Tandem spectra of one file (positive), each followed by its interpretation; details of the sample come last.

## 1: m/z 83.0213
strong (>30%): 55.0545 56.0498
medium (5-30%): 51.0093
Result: Tentative composition CH4N2NaO+. This scan alone may not settle the call. RT = 1.6 min

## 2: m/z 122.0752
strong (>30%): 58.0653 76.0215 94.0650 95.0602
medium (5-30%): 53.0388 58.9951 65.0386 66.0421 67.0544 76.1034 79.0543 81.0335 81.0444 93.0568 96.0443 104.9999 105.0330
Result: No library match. No formula scored well. Small ions: 58.0653 C3H8N+. RT = 1.8 min

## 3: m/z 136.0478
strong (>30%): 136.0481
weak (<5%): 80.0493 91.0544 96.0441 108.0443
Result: Ion formula C4H7N3NaO+; adduct and structure open. Another ion of the same compound would help confirm this. RT = 1.8 min

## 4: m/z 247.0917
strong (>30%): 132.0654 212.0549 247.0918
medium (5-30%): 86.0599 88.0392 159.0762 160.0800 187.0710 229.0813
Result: Tentatively NC(CC(=O)O)C(=O)N1CC(O)CC1C(=O)O or a related isomer (C9H14N2O6, [M+H]+). Likely class: Carboxylic acids and derivatives. RT = 1.9 min.
Structure candidates for C9H14N2O6 [M+H]+, most likely first: NC(CC(=O)O)C(=O)N1CC(O)CC1C(=O)O, p=0.60 | not listed, p=0.40

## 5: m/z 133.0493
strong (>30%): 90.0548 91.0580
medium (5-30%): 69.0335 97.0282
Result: Tentative composition C5H9O4+. Some main peaks are unassigned, so the spectrum may be mixed. RT = 1.9 min

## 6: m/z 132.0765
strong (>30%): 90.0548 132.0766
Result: [M+H]+ of C4H9N3O2, probably Creatine, CN(CC(=O)O)C(=N)N. Likely class: Carboxylic acids and derivatives. RT = 1.9 min.
Structure candidates for C4H9N3O2 [M+H]+, most likely first: Creatine, CN(CC(=O)O)C(=N)N, p=0.85 | not listed, p=0.15

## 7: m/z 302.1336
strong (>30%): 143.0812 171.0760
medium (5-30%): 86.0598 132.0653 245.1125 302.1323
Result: Likely NCC(=O)N1CC(O)CC1C(=O)N1CC(O)CC1C(=O)O or a close isomer (C12H19N3O6, [M+H]+). Likely class: Carboxylic acids and derivatives. RT = 1.9 min.
Structure candidates for C12H19N3O6 [M+H]+, most likely first: NCC(=O)N1CC(O)CC1C(=O)N1CC(O)CC1C(=O)O, p=0.72 | NCC(=O)N1CC(O)CC1C(=O)N1CCC(O)C1C(=O)O, p=0.03 | not listed, p=0.25

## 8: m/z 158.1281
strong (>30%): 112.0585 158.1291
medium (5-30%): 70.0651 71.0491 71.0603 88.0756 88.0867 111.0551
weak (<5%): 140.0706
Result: Ion formula C7H16N3O+; adduct and structure open. This scan alone may not settle the call. RT = 2.0 min

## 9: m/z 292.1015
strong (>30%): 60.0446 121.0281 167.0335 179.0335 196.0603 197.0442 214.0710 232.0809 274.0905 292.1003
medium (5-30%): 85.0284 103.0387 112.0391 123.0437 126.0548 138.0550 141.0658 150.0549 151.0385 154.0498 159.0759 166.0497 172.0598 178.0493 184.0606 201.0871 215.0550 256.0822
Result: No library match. No formula scored well. Mass differences fit H2O to 274.0905, C2H4O2 to 232.0809, C6H12O6 to 112.0391. Small ions: 159.0759 C6H11N2O3+, 126.0548 C6H8NO2+, 103.0387 C4H7O3+, 85.0284 C4H5O2+, 60.0446 C2H6NO+. RT = 2.0 min

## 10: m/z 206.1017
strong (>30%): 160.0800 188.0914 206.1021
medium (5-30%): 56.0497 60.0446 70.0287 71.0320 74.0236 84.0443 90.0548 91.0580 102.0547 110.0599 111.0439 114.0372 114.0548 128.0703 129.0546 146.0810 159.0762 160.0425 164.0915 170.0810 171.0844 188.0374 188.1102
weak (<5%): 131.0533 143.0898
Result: Ion formula C8H16NO5+; adduct and structure open. This scan alone may not settle the call. RT = 2.0 min.
Structure candidates, most likely first: N-(1,3,4,5,6-pentahydroxyhexan-2-yl)acetamide, CC(=O)NC(CO)C(O)C(O)C(O)CO as [M+H-H2O]+, p=0.10 | 1-Deoxy-N-acetylglucosamine, CC(=O)NC1COC(CO)C(O)C1O as [M+H]+, p=0.08 | not listed, p=0.82

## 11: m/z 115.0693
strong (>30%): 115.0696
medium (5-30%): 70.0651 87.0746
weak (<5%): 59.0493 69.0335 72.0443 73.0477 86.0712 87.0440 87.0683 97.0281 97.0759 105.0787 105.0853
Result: Tentative composition C4H8N3O+. What was isolated is the M+1 isotope of that ion. RT = 2.0 min

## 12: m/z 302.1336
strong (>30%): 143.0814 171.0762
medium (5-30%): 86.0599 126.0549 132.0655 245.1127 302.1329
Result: Likely NCC(=O)N1CC(O)CC1C(=O)N1CC(O)CC1C(=O)O or a close isomer (C12H19N3O6, [M+H]+). Likely class: Carboxylic acids and derivatives. RT = 2.1 min.
Structure candidates for C12H19N3O6 [M+H]+, most likely first: NCC(=O)N1CC(O)CC1C(=O)N1CC(O)CC1C(=O)O, p=0.72 | NCC(=O)N1CC(O)CC1C(=O)N1CCC(O)C1C(=O)O, p=0.03 | not listed, p=0.25

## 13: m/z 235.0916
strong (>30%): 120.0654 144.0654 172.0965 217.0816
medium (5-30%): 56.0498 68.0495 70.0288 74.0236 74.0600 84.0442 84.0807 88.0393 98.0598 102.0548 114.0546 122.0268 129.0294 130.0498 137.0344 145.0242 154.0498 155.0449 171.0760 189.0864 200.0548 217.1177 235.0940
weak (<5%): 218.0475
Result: Tentatively beta-aspartyl-threonine, CC(O)C(NC(=O)CC(N)C(=O)O)C(=O)O or a related isomer (C8H14N2O6, [M+H]+). RT = 2.1 min.
Structure candidates for C8H14N2O6 [M+H]+, most likely first: beta-aspartyl-threonine, CC(O)C(NC(=O)CC(N)C(=O)O)C(=O)O, p=0.38 | aspartylthreonine, CC(O)C(NC(=O)C(N)CC(=O)O)C(=O)O, p=0.09 | not listed, p=0.53

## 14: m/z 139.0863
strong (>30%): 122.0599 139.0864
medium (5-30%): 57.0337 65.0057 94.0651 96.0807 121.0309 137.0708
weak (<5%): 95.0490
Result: Ion C7H11N2O+, likely [M+H]+ of C7H10N2O; structure open. RT = 2.1 min.
Structure candidates for C7H10N2O [M+H]+, most likely first: Pyracrimycin A, NC(=O)C=CC1=NCCC1, p=0.18 | not listed, p=0.82

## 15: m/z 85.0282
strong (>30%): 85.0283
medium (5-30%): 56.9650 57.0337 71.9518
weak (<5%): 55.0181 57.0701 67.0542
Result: Ion formula C4H5O2+; adduct and structure open. May be an in-source fragment. RT = 2.1 min

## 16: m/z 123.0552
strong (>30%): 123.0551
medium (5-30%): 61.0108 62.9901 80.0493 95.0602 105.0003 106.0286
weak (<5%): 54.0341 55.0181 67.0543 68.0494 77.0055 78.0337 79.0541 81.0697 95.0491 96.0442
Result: Ion C6H7N2O+, likely [M+H]+ of C6H6N2O; structure open. RT = 2.1 min

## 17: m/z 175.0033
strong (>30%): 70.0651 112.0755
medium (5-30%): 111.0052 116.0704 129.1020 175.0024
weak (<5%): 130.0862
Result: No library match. No formula scored well. RT = 2.1 min

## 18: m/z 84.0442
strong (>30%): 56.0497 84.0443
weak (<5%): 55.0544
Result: Ion C4H6NO+, likely [M+H]+ of C4H5NO; structure open. RT = 2.1 min

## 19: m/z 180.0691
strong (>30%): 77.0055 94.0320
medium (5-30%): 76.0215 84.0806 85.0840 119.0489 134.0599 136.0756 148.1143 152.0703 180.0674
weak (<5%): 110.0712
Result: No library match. Ranked ion formulas (unconfirmed): C6H14NO3S+, score 0.50. Small ions: 84.0806 C5H10N+. RT = 2.1 min

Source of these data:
Source: Homo sapiens
Method: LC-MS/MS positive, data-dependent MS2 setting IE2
Treatment: smokers
Material: urine
Title: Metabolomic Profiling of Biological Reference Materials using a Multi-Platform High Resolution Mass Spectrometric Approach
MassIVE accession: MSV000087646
